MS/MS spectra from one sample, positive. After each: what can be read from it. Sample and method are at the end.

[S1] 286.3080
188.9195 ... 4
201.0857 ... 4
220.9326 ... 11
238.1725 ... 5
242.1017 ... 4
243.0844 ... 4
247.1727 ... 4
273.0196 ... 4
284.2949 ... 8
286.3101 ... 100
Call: Tentative composition C18H40NO+. This scan alone may not settle the call. Retention time: 497 s.

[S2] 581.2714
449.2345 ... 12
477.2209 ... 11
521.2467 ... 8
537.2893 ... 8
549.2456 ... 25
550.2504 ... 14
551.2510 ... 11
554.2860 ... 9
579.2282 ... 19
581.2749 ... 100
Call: Tentative composition C31H42NaO9+. Retention time: 530 s.
Peak formulas, by exact mass: 477.2209 C27H34NaO6+ | 521.2467 C29H38NaO7+ (C2H4O2 lost) | 549.2456 C30H38NaO8+ (CH4O lost) | 581.2749 C31H42NaO9+ (precursor)

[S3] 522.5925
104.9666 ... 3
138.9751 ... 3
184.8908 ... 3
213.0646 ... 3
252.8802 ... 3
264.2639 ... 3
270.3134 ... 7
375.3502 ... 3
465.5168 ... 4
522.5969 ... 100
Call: Tentative composition C36H76N+. This scan alone may not settle the call. Retention time: 570 s.

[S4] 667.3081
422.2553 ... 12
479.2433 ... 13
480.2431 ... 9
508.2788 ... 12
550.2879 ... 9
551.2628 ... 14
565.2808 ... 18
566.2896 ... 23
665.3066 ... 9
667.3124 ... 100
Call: Tentative composition C38H43N4O7+. This scan alone may not settle the call. Retention time: 591 s.
Peak formulas, by exact mass: 551.2628 C33H35N4O4+ | 565.2808 C34H37N4O4+
Structure candidates for C38H42N4O7 [M+H]+, most likely first: C=Cc1c(C)c2cc3nc(c4c5nc(cc6[nH]c(cc1[nH]2)c(C)c6CC)C(C)=C5C(=O)OC4(O)C(=O)OCC)C(CCC(=O)OCC)C3C, p=0.28 | COC(=O)CCC1=C(C)C2=NC1=CC1=NC(=Cc3[nH]c(c(=C(C)O)c3C)=CC3=NC(=C2)C(CCC(=O)OC)=C3C)C(C)=C1CCC(=O)OC, p=0.04 | CCOC(=O)CC(O)=c1c(C)c2[nH]c1=CC1=NC(=CC3=NC(=CC4=NC(=C2)C(C)=C4CCC(=O)OC)C(CCC(=O)OC)=C3C)C(C)=C1C, p=0.03 | none of these, p=0.65

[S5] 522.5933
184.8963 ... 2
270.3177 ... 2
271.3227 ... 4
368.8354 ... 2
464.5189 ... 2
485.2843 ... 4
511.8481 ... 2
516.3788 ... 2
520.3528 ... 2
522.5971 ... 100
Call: Tentative composition C36H76N+. This scan alone may not settle the call. Retention time: 635 s.

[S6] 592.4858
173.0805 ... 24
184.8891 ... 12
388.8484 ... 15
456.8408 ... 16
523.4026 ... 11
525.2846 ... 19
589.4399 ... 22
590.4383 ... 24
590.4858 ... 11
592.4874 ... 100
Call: Tentative composition C34H67NNaO5+. Another ion of the same compound would help confirm this. Some main peaks are unassigned, so the spectrum may be mixed. Retention time: 642 s.

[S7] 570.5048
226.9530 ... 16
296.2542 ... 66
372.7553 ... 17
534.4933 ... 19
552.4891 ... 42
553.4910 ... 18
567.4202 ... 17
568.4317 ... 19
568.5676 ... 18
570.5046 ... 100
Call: Tentative composition C34H68NO5+. This scan alone may not settle the call. Retention time: 642 s.

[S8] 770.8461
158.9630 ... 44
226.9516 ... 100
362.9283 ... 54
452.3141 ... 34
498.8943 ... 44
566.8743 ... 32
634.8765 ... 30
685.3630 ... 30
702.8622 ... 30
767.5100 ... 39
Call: Likely salt cluster ion: C11H7O18F6Na10+. This scan alone may not settle the call. Retention time: 642 s.

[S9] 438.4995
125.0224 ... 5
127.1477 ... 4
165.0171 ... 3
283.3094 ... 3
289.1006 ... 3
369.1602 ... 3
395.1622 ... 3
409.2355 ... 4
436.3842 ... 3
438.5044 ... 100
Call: Tentative composition C30H64N+. This scan alone may not settle the call. Retention time: 646 s.

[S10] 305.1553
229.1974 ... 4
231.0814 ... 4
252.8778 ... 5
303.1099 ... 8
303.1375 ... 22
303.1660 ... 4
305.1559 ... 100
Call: Tentative composition C16H22ClN4+. Retention time: 654 s.

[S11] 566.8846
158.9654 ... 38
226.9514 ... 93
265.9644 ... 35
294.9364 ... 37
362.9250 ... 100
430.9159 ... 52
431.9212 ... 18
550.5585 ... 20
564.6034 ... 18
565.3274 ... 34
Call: Likely inorganic or metal-containing ion. This scan alone may not settle the call. Retention time: 664 s.

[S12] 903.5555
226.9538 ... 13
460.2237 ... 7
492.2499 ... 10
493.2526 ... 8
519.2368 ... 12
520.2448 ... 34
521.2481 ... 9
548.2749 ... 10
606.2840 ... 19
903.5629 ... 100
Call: Likely formula C55H74N4O7 ([M+H]+, ion C55H75N4O7+). Retention time: 695 s.
Peak formulas, by exact mass: 606.2840 C38H40NO6+ | 903.5629 C55H75N4O7+ (precursor)

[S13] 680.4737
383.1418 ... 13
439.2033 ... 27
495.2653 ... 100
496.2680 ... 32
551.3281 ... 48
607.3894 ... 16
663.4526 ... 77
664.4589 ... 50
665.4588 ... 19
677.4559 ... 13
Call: [M+NH4]+ of C42H63O4P, probably Tris(2,4-di-tert-butylphenyl)phosphate, CC(C)(C)c1ccc(OP(=O)(Oc2ccc(C(C)(C)C)cc2C(C)(C)C)Oc2ccc(C(C)(C)C)cc2C(C)(C)C)c(C(C)(C)C)c1. Class: Organic phosphoric acids and derivatives. Retention time: 706 s.
Peak formulas, by exact mass: 383.1418 C22H24O4P+ | 439.2033 C26H32O4P+ | 495.2653 C30H40O4P+ | 551.3281 C34H48O4P+ | 607.3894 C38H56O4P+ (C4H11N lost) | 663.4526 C42H64O4P+ (NH3 lost)
Structure candidates for C42H63O4P [M+NH4]+, most likely first: Tris(2,4-di-tert-butylphenyl)phosphate, CC(C)(C)c1ccc(OP(=O)(Oc2ccc(C(C)(C)C)cc2C(C)(C)C)Oc2ccc(C(C)(C)C)cc2C(C)(C)C)c(C(C)(C)C)c1, p=0.77 | none of these, p=0.23

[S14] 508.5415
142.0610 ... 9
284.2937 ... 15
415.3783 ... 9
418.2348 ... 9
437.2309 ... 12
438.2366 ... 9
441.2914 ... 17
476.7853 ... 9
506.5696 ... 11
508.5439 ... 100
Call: Tentative composition C34H70NO+. This scan alone may not settle the call. Retention time: 712 s.

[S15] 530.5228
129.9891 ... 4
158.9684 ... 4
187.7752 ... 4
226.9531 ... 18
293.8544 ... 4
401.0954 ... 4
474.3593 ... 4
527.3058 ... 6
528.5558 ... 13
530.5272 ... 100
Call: Tentative composition C34H69NNaO+. Another ion of the same compound would help confirm this. Retention time: 726 s.

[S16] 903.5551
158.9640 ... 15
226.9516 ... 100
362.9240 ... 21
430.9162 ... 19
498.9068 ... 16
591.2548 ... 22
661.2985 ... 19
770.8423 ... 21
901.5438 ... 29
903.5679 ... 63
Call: Tentative composition C55H75N4O7+. This scan alone may not settle the call. Some main peaks are unassigned, so the spectrum may be mixed. Retention time: 737 s.

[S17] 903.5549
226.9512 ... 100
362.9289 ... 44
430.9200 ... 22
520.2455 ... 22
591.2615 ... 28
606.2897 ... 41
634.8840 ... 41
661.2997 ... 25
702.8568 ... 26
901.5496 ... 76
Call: Tentative composition C55H75N4O7+. This scan alone may not settle the call. Retention time: 739 s.

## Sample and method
Source: Cyanobacteria
MS platform: maXis
Preparation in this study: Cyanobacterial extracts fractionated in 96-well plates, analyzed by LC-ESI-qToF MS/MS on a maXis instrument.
Method: LC-ESI-qToF MS/MS, maXis
Project: Cyanobacteria
Repository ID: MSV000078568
